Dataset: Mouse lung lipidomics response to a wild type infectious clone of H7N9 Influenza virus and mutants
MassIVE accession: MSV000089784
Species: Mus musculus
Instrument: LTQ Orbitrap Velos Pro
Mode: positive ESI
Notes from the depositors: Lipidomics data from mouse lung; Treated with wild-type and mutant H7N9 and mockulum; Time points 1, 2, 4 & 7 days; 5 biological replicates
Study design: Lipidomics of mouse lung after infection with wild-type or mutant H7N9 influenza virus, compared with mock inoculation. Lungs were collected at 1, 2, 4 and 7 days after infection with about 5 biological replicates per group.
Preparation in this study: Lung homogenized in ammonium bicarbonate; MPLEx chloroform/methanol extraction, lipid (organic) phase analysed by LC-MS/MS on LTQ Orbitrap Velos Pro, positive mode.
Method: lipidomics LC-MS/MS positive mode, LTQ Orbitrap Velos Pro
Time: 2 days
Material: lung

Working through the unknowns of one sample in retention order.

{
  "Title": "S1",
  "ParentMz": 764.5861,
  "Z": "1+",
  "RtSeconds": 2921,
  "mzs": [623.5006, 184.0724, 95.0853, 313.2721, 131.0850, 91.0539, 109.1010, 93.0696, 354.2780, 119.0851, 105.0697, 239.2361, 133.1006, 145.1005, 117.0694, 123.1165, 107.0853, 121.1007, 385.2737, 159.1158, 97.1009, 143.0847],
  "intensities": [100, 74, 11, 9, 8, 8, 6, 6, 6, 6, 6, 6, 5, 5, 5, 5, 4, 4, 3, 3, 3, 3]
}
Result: Fragments with one fitting formula: 133.1006 C10H13+, 131.0850 C10H11+, 119.0851 C9H11+, 109.1010 C8H13+, 105.0697 C8H9+, 95.0853 C7H11+, 93.0696 C7H9+, 91.0539 C7H7+.

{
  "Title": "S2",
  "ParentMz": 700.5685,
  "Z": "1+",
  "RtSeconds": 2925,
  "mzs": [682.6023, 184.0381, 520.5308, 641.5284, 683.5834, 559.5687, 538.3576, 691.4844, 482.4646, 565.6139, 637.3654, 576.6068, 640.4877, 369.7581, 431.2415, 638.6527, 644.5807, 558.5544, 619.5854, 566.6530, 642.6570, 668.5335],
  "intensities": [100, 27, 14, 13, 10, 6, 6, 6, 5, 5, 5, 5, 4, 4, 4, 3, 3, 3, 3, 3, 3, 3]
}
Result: Best ion formula, uncertain: C40H78NO8+. Much of the strong signal is not assigned to this ion.

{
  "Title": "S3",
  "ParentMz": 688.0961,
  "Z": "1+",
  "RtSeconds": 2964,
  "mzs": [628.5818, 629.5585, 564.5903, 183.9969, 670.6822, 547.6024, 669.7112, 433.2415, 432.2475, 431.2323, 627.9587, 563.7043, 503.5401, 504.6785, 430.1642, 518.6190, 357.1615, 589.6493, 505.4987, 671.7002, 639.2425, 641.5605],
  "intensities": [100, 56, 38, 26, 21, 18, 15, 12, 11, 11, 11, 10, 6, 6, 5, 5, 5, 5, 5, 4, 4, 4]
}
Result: Reads as inorganic or metal-containing ion.

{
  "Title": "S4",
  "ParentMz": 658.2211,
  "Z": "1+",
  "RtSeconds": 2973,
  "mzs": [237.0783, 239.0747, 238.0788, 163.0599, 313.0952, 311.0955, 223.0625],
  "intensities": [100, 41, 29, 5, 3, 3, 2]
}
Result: Candidate ion formulas, none certain: C31H36N3O13+ 0.13.

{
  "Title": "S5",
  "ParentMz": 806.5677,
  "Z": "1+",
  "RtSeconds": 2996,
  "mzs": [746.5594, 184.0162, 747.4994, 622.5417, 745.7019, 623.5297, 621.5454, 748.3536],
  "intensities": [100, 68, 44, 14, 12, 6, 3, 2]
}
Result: Best ion formula, uncertain: C46H81NO8P+. A better scan would help confirm this.

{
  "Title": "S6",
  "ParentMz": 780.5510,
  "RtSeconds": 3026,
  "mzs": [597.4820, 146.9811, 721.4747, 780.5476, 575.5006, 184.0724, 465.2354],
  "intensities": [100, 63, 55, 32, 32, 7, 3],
  "assignment": ["", "C2H5NaO4P+", "C39H71NaO8P+ loss of C3H9N", "C42H80NNaO8P+ (precursor)", "", "", ""]
}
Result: Likely formula C42H80NO8P ([M+Na]+, ion C42H80NNaO8P+).

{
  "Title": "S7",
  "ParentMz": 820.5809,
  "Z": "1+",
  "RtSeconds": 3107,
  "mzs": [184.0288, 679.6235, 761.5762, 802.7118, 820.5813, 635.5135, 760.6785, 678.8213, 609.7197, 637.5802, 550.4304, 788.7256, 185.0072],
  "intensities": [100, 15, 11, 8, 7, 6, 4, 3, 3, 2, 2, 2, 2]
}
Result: Best ion formula, uncertain: C47H83NO8P+.

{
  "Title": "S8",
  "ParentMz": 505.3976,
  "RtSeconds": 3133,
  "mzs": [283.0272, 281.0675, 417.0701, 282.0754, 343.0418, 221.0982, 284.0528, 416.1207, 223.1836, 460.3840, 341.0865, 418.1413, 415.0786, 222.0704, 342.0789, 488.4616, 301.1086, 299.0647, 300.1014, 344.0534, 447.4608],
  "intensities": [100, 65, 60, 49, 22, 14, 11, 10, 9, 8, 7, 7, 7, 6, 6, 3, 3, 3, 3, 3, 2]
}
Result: Reads as siloxane background ion. A better scan would help confirm this.

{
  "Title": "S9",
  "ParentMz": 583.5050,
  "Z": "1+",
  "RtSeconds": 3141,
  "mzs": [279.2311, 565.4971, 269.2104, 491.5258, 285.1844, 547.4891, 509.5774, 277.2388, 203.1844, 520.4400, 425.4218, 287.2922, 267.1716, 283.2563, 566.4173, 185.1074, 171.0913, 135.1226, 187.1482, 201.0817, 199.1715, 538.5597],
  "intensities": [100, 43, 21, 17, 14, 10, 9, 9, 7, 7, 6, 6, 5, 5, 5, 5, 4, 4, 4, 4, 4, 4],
  "assignment": ["C18H31O2+", "C39H65O2+ loss of H2O", "C16H29O3+", "", "C19H25O2+", "", "", "", "", "", "", "C18H39O2+", "", "", "", "", "", "", "C14H19+", "", "", ""]
}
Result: Best ion formula, uncertain: C39H67O3+.

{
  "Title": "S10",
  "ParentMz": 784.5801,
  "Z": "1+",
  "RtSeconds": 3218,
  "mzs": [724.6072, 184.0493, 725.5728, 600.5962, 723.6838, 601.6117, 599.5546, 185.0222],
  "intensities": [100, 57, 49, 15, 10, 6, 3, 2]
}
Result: Best ion formula, uncertain: C44H83NO8P+.

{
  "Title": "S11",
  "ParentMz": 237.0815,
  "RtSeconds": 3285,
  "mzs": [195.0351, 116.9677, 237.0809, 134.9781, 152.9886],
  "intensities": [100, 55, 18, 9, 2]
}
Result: Likely calcium adduct ion: CaC8H21O3S+.

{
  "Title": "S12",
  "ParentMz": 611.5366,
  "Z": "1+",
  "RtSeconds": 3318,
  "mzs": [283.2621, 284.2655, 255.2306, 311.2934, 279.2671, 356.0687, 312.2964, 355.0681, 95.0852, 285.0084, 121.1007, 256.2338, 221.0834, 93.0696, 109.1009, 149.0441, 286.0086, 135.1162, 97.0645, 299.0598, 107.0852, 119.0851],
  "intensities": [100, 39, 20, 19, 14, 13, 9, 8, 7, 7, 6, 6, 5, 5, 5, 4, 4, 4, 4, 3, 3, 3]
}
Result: Fragments with one fitting formula: 121.1007 C9H13+, 95.0852 C7H11+.

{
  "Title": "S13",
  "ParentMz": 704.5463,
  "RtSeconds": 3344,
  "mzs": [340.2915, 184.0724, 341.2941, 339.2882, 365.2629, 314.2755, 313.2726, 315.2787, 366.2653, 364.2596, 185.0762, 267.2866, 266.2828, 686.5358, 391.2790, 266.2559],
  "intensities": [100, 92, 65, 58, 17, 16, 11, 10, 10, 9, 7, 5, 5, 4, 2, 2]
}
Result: Best ion formula, uncertain: C39H77NO7P+. What was isolated is the M+2 isotope of that ion.

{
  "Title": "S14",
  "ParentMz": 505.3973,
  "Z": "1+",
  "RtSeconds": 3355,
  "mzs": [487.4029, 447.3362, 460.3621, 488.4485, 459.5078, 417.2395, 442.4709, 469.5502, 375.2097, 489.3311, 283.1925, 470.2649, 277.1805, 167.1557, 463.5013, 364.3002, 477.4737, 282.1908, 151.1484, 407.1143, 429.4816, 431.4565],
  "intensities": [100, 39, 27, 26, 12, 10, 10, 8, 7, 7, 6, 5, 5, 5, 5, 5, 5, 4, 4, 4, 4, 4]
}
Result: Best ion formula, uncertain: C30H53N2O4+. A better scan would help confirm this.

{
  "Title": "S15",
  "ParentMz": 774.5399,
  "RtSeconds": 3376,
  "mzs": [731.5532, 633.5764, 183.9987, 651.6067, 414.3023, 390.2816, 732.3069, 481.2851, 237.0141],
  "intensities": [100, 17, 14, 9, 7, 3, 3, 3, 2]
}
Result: Best ion formula, uncertain: C43H78NNaO7P+. This ion alone may not settle the call. Much of the strong signal is not assigned to this ion.
